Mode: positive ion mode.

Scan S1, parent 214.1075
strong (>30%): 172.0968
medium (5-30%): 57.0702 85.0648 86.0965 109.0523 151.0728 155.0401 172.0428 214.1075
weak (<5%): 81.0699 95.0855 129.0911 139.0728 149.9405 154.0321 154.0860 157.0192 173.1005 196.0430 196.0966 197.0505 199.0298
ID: Mass differences fit C2H2O to 172.0968. Main product ions: 172.0968 C8H14NO3+, 86.0965 C5H12N+, 85.0648 C5H9O+, 57.0702 C4H9+. C10H16NO4+; most likely C10H15NO4 as [M+H]+. No structure assigned. tR 65 s.

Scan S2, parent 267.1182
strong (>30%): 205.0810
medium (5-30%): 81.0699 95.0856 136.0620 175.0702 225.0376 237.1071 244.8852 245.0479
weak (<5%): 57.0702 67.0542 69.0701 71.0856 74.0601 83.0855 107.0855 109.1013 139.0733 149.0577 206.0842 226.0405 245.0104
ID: Mass differences fit CH2O to 237.1071. C8H16N6NaO3+; most likely C8H16N6O3 as [M+Na]+. No structure assigned. A better scan would help confirm this. tR 66 s.
Chance of each structure for C8H16N6O3 [M+Na]+: COCN(COC)c1nc(N)nc(NCO)n1, p=0.29; COCNc1nc(NCO)nc(NCOC)n1, p=0.06; COCNc1nc(N)nc(N(CO)COC)n1, p=0.03; something else, p=0.62

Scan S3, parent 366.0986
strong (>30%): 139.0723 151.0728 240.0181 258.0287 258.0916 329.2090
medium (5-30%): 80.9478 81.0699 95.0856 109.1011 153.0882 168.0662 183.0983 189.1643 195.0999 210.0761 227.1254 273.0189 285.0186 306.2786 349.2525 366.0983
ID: Low-mass fragments fit 109.1011 C8H13+, 95.0856 C7H11+, 81.0699 C6H9+. tR 66 s.

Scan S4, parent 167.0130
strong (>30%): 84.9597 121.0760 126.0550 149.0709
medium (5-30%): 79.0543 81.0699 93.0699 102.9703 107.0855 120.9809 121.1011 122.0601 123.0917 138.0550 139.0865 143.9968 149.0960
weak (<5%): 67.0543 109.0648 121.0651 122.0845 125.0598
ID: Probably not a sample metabolite as such: calcium adduct ion, CaC5H7N2O2+. tR 67 s.

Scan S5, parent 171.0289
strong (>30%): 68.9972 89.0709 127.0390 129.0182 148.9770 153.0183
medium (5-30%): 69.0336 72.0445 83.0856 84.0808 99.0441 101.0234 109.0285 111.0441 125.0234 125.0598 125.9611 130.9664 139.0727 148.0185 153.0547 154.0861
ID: Mass differences fit H2O to 153.0183, C2H2O to 129.0182, CO2 to 127.0390, CH2O2 to 125.0234. C7H7O5+; most likely C7H6O5 as [M+H]+. No structure assigned. tR 67 s.

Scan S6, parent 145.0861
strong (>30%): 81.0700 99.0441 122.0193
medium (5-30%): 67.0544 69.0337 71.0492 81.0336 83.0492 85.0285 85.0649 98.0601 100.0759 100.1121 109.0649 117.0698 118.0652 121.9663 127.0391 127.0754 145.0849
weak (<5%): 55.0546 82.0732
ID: Mass differences fit H2O to 127.0754, C2H6O to 99.0441, C2H4O2 to 85.0649, CH2O2 + H2O to 81.0700. C7H13O3+; most likely C7H12O3 as [M+H]+. No structure assigned. tR 68 s.

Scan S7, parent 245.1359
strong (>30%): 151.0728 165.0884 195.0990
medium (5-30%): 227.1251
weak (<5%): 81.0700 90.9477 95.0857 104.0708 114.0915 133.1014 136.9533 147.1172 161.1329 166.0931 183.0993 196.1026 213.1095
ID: Mass differences fit H2O to 227.1251. Peaks explained: 195.0990 C7H11N6O+, 165.0884 C6H9N6+. Best ion formula, uncertain: C8H17N6O3+. tR 68 s.
Chance of each structure for C8H16N6O3 [M+H]+: COCNc1nc(NCO)nc(NCOC)n1, p=0.30; COCN(COC)c1nc(N)nc(NCO)n1, p=0.18; something else, p=0.52

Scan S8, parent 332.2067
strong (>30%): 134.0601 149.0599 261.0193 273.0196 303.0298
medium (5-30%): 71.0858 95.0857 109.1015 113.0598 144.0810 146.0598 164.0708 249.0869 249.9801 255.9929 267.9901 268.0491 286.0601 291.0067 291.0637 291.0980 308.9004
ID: Fragment formulas: 149.0599 C9H9O2+, 109.1015 C8H13+. Best ion formula, uncertain: C16H30NO6+. Much of the strong signal is not assigned to this ion. tR 68 s.

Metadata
Sample origin: Alternaria
Acquired on: Q Exactive
Sample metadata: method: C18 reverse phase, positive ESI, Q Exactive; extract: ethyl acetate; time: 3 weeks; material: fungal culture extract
Title: Chemical and Genetic Fungal Diversity
